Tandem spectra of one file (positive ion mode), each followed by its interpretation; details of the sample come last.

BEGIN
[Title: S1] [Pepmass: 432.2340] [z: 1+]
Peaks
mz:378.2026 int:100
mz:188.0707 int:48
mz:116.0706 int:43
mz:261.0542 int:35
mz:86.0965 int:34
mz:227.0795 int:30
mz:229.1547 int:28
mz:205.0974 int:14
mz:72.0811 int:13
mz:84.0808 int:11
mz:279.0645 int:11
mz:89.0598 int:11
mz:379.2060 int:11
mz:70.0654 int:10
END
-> Mass differences fit 3 H2O to 378.2026, C8H13NO5 to 229.1547. Fragments with one fitting formula: 116.0706 C5H10NO2+, 89.0598 C4H9O2+, 86.0965 C5H12N+, 84.0808 C5H10N+, 72.0811 C4H10N+, 70.0654 C4H8N+. tR 54 s.

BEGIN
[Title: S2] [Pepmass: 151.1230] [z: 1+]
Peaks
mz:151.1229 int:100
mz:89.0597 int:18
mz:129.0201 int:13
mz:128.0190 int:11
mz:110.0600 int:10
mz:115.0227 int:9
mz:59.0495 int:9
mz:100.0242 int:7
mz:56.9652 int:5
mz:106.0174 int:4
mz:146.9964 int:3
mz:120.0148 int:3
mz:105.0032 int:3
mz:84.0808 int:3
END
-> Tentative composition C9H15N2+. This scan alone may not settle the call. tR 37 s.

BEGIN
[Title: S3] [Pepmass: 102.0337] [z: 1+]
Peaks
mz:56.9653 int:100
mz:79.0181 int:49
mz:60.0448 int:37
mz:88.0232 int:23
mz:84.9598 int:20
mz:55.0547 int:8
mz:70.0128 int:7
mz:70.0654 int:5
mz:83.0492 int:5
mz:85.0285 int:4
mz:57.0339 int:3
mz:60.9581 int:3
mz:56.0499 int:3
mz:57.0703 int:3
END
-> No confident match or formula. tR 48 s.

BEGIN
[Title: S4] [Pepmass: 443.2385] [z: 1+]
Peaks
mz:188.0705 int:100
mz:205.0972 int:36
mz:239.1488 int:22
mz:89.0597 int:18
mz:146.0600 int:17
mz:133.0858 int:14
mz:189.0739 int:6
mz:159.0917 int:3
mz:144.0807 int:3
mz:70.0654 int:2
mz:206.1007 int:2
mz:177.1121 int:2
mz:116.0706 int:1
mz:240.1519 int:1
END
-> Candidate ion formulas, none certain: C21H35N2O8+ (92% of fragment height). Assuming C21H35N2O8+: assigned ions: 239.1488 C10H23O6+, 205.0972 C11H13N2O2+, 188.0705 C11H10NO2+, 146.0600 C9H8NO+, 89.0597 C4H9O2+. tR 41 s.

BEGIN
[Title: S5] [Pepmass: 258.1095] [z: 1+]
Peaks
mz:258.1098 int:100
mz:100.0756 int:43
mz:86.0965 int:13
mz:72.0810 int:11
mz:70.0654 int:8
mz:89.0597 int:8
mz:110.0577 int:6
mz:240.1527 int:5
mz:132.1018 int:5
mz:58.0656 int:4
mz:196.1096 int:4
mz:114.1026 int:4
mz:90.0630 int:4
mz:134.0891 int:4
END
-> Ion C13H17NNaO3+, likely [M+Na]+ of C13H17NO3; structure open. This ion alone may not settle the call. tR 56 s.
Peak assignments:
- 58.0656: C3H8N+
- 70.0654: C4H8N+
- 72.0810: C4H10N+
- 86.0965: C5H12N+
- 100.0756: C5H10NO+
- 110.0577: C4H9NNaO+
- 132.1018: C6H14NO2+
- 196.1096: C12H15NNa+
- 258.1098: C13H17NNaO3+ precursor

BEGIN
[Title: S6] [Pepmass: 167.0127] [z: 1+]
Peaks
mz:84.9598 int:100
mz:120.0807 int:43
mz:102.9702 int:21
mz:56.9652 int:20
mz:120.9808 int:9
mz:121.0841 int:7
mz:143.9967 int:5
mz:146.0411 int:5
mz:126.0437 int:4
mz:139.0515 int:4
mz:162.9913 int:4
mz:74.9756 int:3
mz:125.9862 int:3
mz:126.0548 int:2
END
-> Probably not a sample metabolite as such: calcium adduct ion, CaC5H7N2O2+. tR 51 s.

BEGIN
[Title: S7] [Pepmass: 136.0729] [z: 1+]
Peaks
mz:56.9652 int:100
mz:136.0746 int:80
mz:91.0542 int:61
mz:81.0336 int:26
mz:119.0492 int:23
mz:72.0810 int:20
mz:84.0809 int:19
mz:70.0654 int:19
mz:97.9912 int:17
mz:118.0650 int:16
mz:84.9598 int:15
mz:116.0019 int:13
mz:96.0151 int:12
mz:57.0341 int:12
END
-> Tentative composition C6H11NNaO+. This ion alone may not settle the call. tR 56 s.

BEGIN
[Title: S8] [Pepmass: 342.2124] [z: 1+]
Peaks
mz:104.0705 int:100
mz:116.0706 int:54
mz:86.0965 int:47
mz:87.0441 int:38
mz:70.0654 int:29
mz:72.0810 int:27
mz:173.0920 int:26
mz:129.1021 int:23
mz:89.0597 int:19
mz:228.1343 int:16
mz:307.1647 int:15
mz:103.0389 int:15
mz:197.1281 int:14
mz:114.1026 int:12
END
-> Tentative composition C14H32NO8+. This scan alone may not settle the call. tR 38 s.
Peak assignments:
- 87.0441: C4H7O2+
- 89.0597: C4H9O2+
- 103.0389: C4H7O3+

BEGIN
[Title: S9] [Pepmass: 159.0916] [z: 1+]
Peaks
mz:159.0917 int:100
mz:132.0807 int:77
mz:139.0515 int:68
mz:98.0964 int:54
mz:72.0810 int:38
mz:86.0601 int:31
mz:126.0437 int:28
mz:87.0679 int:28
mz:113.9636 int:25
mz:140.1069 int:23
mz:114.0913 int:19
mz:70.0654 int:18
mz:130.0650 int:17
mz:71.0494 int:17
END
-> Tentative composition C10H11N2+. tR 50 s.

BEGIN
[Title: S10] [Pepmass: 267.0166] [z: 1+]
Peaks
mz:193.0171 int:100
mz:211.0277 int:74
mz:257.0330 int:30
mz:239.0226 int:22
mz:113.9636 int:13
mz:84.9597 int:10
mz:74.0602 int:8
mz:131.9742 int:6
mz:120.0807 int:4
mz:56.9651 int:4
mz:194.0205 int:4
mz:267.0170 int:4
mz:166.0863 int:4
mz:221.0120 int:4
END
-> Reads as metal adduct ion. tR 51 s.

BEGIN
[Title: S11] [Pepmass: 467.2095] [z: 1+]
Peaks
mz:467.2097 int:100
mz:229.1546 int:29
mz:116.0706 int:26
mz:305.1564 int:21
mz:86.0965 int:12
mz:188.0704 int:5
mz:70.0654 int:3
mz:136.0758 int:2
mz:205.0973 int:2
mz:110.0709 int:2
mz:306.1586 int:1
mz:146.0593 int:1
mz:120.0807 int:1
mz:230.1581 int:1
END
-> Mass differences fit C6H10O5 to 305.1564. Fragments with one fitting formula: 136.0758 C8H10NO+, 116.0706 C5H10NO2+, 110.0709 C5H8N3+, 86.0965 C5H12N+, 70.0654 C4H8N+. Candidate ion formulas, none certain: C16H31N6O10+ (94% of fragment height). tR 57 s.

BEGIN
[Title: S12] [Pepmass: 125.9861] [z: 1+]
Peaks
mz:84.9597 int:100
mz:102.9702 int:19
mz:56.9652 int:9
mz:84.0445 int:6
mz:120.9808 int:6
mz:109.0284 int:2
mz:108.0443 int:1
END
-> Probably not a sample metabolite as such: calcium adduct ion, CaC3H4NO2+. tR 44 s.

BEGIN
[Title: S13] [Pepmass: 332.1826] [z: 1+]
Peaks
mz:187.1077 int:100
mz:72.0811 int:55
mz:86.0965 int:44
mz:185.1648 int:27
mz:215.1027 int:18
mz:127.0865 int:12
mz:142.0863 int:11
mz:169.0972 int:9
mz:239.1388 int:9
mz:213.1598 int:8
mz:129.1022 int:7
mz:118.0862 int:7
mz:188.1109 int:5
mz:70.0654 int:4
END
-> [M+H]+ of C14H25N3O6; a weak lead is Asp-Val-Val, CC(C)C(NC(=O)C(NC(=O)C(N)CC(=O)O)C(C)C)C(=O)O or something close to it. Class: Polypeptides. tR 56 s.
Peak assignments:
- 70.0654: C4H8N+
- 72.0811: C4H10N+
- 86.0965: C5H12N+
- 118.0862: C5H12NO2+
- 127.0865: C6H11N2O+
- 129.1022: C6H13N2O+
- 142.0863: C7H12NO2+
- 169.0972: C8H13N2O2+
- 185.1648: C10H21N2O+
- 187.1077: C8H15N2O3+
- 213.1598: C11H21N2O2+
- 215.1027: C9H15N2O4+
- 239.1388: C12H19N2O3+
Possible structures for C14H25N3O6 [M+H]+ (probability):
- Asp-Val-Val, CC(C)C(NC(=O)C(NC(=O)C(N)CC(=O)O)C(C)C)C(=O)O: 61%
- none of these: 39%

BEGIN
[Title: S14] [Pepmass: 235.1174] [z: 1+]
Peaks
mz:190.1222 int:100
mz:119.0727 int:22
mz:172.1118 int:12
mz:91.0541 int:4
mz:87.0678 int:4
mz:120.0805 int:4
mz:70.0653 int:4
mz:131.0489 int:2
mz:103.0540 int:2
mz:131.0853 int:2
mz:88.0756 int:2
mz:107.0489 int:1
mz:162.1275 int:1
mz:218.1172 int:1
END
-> Tentative composition C10H19O6+. This scan alone may not settle the call. Some main peaks are unassigned, so the spectrum may be mixed. tR 52 s.

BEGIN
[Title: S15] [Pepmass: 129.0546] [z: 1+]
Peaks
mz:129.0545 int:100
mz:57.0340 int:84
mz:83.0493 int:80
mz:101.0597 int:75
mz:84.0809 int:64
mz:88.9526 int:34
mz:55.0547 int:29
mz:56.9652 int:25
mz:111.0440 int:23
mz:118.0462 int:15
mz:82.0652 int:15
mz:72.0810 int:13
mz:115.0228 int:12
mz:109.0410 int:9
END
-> Mass differences fit H2O to 111.0440, CO to 101.0597, CH2O2 to 83.0493, C2H2O3 to 55.0547. Fragments with one fitting formula: 111.0440 C6H7O2+, 101.0597 C5H9O2+, 83.0493 C5H7O+, 57.0340 C3H5O+, 55.0547 C4H7+. tR 45 s.

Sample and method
Species: Homo sapiens
MS platform: Q Exactive
Study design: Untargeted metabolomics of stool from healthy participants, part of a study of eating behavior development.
Material: stool
Clinical group: healthy
Method: C18 RP-UHPLC, Q Exactive, positive mode
Extract: ethanol-water (9:1)
Study: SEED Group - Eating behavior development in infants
Tags: Metabolomics
